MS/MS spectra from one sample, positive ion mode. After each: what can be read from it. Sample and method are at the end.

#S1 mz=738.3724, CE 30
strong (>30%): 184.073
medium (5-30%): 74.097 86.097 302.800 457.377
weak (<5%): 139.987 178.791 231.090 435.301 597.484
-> Formula: undetermined. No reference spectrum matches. Retention time: 11.4 min.

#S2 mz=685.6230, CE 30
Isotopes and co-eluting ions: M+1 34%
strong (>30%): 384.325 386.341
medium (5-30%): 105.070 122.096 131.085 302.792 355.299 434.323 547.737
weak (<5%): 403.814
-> Formula: undetermined. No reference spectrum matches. Retention time: 11.4 min.

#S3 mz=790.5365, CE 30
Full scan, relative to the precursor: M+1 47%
strong (>30%): 67.055 [C5H7+] 81.070 [C6H9+] 91.054 [C7H7+] 93.070 [C7H9+] 95.086 [C7H11+] 97.101 [C7H13+] 109.101 [C8H13+] 184.073 [C9H12O4+•] 302.793 649.516
-> The ion is C45H77NO8P+. (p = 1.00). Retention time: 11.3 min.

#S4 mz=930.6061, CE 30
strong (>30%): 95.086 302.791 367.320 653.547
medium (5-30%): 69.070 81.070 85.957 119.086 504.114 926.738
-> Ion formula probably C49H89NO13P+. A better scan would help confirm this. Retention time: 11.4 min.

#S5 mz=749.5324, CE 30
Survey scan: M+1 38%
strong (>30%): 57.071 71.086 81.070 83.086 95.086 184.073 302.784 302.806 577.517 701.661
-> Formula: undetermined. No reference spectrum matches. Retention time: 11.4 min.

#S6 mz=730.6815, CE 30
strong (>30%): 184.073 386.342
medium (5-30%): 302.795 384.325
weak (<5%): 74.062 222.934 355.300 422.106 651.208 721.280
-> Formula candidates: C44H93NO4P+ 0.12. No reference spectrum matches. Retention time: 11.5 min.

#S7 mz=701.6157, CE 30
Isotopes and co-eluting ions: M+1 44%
strong (>30%): 384.325
medium (5-30%): 105.070 [C8H9+] 117.070 [C9H9+] 131.085 [C10H11+] 184.073 302.799 355.299 367.299 401.352
weak (<5%): 145.101 [C11H13+]
-> Ion formula probably C44H81N2O4+. (p = 0.67). Retention time: 11.4 min.
Candidates for C44H80N2O4 [M+H]+, with the chance of each: CCCCCCC(O)CCCCCCCCCCC(=O)NCc1cccc(CNC(=O)CCCCCCCCCCC(O)CCCCCC)c1, p=49%; none of these, p=51%

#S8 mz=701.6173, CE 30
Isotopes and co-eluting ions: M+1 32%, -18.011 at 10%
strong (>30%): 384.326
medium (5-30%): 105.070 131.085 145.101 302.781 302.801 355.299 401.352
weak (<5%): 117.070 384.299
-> Ion formula probably C44H81N2O4+. Retention time: 11.5 min.

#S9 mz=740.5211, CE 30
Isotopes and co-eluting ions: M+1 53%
strong (>30%): 95.086 [C7H11+] 313.273
medium (5-30%): 57.071 [C4H9+] 71.086 [C5H11+] 81.070 [C6H9+] 109.101 [C8H13+] 119.086 [C9H11+] 203.179 [C15H23+] 302.795 599.502
-> The ion is C41H75NO8P+. (p = 1.00). Retention time: 11.5 min.

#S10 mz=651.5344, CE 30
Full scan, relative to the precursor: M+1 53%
strong (>30%): 67.055 [C5H7+] 69.070 [C5H9+] 79.055 [C6H7+] 81.070 [C6H9+] 91.055 [C7H7+] 93.070 [C7H9+] 95.086 [C7H11+] 109.101 [C8H13+] 121.101 [C9H13+] 131.085 [C10H11+]
-> Ion formula probably C43H71O4+. Retention time: 11.6 min.

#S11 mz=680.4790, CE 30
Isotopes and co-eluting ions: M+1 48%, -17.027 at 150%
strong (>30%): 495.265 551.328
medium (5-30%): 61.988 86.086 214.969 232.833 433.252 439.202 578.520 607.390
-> Ion formula probably C42H67NO4P+. This ion alone may not settle the call. Retention time: 11.3 min.

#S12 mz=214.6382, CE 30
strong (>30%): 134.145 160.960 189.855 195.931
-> Reads as inorganic or metal-containing ion. (p = 0.65). Retention time: 11.4 min.

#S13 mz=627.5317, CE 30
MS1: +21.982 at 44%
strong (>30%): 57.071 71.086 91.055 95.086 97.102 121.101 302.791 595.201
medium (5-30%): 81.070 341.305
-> Formula: undetermined. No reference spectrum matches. Retention time: 11.2 min.

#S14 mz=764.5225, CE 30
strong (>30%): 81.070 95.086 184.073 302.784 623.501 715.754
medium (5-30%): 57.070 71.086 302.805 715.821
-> The ion is C43H75NO8P+. A better scan would help confirm this. The spectrum may be mixed. Retention time: 11.2 min.

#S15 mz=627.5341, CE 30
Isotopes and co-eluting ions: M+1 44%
strong (>30%): 57.071 [C4H9+] 67.055 [C5H7+] 71.086 [C5H11+] 81.070 [C6H9+] 85.102 [C6H13+] 91.055 [C7H7+] 95.086 [C7H11+] 109.101 [C8H13+] 119.086 [C9H11+] 341.304
-> Ion formula probably C41H71O4+. (p = 0.51). Retention time: 11.6 min.

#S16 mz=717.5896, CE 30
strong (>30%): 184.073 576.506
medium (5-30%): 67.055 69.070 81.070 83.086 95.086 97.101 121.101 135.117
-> Formula: undetermined. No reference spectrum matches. The spectrum may be mixed. Retention time: 11.4 min.

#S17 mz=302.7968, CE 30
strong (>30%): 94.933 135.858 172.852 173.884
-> Reads as inorganic or metal-containing ion. (p = 0.65) The spectrum may be mixed. Retention time: 11.5 min.

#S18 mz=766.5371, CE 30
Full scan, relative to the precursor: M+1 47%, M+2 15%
strong (>30%): 81.070 [C6H9+] 95.086 [C7H11+] 121.101 [C9H13+] 184.073 [C5H15NO4P+] 339.289
medium (5-30%): 67.055 [C5H7+] 91.055 [C7H7+] 109.101 [C8H13+] 119.085 [C9H11+] 625.519
-> The ion is C43H77NO8P+. (p = 0.93). Retention time: 11.2 min.

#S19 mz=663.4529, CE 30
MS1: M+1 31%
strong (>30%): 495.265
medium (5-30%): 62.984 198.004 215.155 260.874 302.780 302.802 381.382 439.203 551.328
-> Ion formula probably C42H64O4P+. Retention time: 11.3 min.

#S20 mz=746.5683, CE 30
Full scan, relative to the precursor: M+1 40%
strong (>30%): 184.073 [C5H15NO4P+]
weak (<5%): 86.097 302.793 384.325
-> C41H81NO8P+; most likely C41H80NO8P as [M+H]+. No structure assigned. Class: Glycerophospholipids. (p = 0.87). Retention time: 11.5 min.

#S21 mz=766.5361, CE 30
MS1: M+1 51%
strong (>30%): 95.086 [C7H11+] 339.289
medium (5-30%): 67.055 [C5H7+] 69.070 [C5H9+] 81.070 [C6H9+] 91.055 [C7H7+] 109.101 [C8H13+] 119.086 [C9H11+] 121.101 [C9H13+] 625.518
-> The ion is C43H77NO8P+. Class: Glycerophospholipids. (p = 0.99). Retention time: 11.6 min.

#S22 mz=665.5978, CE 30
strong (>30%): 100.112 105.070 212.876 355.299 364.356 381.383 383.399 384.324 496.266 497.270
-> Formula: undetermined. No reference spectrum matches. The spectrum may be mixed. Retention time: 11.7 min.

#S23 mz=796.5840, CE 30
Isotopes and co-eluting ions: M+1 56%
strong (>30%): 184.073 [C5H15NO4P+]
medium (5-30%): 86.097 [C5H12N+] 302.790
weak (<5%): 162.956 717.555
-> Ion formula probably C45H83NO8P+. (p = 0.88). Retention time: 11.2 min.

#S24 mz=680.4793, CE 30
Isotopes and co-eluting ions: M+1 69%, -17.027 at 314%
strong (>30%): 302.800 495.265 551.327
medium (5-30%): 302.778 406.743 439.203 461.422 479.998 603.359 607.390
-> The ion is C42H67NO4P+. This ion alone may not settle the call. Retention time: 11.7 min.

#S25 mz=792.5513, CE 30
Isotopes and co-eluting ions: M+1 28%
strong (>30%): 95.086 [C7H11+] 184.073 [C5H15NO4P+] 651.533
medium (5-30%): 67.055 [C5H7+] 69.070 [C5H9+] 81.070 [C6H9+] 93.070 [C7H9+] 121.101 [C9H13+] 135.117 [C10H15+] 145.101 [C11H13+]
-> Ion formula probably C45H79NO8P+. Class: Glycerophospholipids. (p = 0.57). Retention time: 11.4 min.

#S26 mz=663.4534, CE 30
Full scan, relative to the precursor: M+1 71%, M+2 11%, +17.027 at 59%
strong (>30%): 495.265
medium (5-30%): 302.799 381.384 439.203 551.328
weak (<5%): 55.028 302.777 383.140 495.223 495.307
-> Tentatively Tris(2,4-di-tert-butylphenyl)phosphate, CC(C)(C)c1ccc(OP(=O)(Oc2ccc(C(C)(C)C)cc2C(C)(C)C)Oc2ccc(C(C)(C)C)cc2C(C)(C)C)c(C(C)(C)C)c1 (C42H63O4P, [M+H]+). Retention time: 11.4 min.

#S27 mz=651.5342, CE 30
strong (>30%): 57.071 [C4H9+] 67.055 [C5H7+] 71.086 [C5H11+] 79.055 [C6H7+] 81.070 [C6H9+] 83.086 [C6H11+] 91.055 [C7H7+] 93.070 [C7H9+] 95.086 [C7H11+] 109.101 [C8H13+]
-> Ion formula probably C43H71O4+. Retention time: 11.4 min.

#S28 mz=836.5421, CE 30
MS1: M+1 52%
strong (>30%): 184.073 [C5H15NO4P+]
medium (5-30%): 71.086 [C5H11+] 81.070 [C6H9+] 85.102 [C6H13+] 91.055 [C7H7+] 93.070 [C7H9+] 95.086 [C7H11+] 109.101 [C8H13+] 302.797 651.534
-> Ion formula probably C46H79NO10P+. (p = 0.69). Retention time: 11.5 min.

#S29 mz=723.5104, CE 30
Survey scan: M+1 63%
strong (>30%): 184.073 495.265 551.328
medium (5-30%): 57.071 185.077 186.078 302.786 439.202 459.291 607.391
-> Formula: undetermined. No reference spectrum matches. Retention time: 11.4 min.

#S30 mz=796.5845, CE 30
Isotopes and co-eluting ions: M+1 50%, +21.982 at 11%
strong (>30%): 184.073 [C5H15NO4P+]
medium (5-30%): 86.097 [C5H12N+]
weak (<5%): 162.955 302.788
-> Ion formula probably C45H83NO8P+. (p = 0.88). Retention time: 11.6 min.

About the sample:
MS platform: Thermo Q Exactive HF-X Orbitrap
Preparation in this study: Cells treated 24 h, MTBE/methanol lipid extraction with SPLASH LIPIDOMIX internal standard; reversed phase C30 LC, Q Exactive HF-X, polarity switching, MS 200-1400 m/z.
Run type: pooled QC
Method: data-dependent MS2, positive mode
Sample metadata: chromatography: Reversed phase; Thermo Accucore C30 (150 x 2.1mm,2.6um); material: Hep3B Cells
Study: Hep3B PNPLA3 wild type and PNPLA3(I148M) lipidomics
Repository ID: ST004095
